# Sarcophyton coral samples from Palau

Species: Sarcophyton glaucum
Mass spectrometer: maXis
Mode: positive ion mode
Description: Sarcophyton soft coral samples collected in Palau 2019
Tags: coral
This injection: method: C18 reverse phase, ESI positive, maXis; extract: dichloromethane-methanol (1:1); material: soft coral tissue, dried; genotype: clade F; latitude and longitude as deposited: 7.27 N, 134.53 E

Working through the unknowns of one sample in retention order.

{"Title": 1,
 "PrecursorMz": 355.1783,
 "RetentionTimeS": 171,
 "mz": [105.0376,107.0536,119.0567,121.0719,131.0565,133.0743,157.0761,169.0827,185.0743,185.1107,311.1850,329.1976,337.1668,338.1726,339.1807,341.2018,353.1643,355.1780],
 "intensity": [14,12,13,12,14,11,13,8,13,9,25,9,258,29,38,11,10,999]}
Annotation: Best ion formula, uncertain: C14H28N4NaO3S+.
Fragment ions: 105.0376 = C4H9OS+; 185.0743 = C8H13N2OS+; 337.1668 = C14H26N4NaO2S+ (H2O lost); 355.1780 = C14H28N4NaO3S+ (precursor)

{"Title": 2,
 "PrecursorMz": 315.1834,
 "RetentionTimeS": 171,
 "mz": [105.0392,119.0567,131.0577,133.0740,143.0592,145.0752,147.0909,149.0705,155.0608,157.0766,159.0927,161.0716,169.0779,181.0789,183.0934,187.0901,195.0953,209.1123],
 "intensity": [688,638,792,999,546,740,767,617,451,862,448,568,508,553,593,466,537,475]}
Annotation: Fragments with one fitting formula: 157.0766 C10H9N2+, 155.0608 C10H7N2+.

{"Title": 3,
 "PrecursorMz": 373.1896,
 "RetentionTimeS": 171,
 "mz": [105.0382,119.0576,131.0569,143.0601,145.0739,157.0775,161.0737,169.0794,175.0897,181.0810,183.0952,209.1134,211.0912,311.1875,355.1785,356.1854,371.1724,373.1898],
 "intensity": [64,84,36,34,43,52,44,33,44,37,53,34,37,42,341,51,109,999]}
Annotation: Mass differences fit H2O to 355.1785. Fragments with one fitting formula: 143.0601 C9H7N2+.
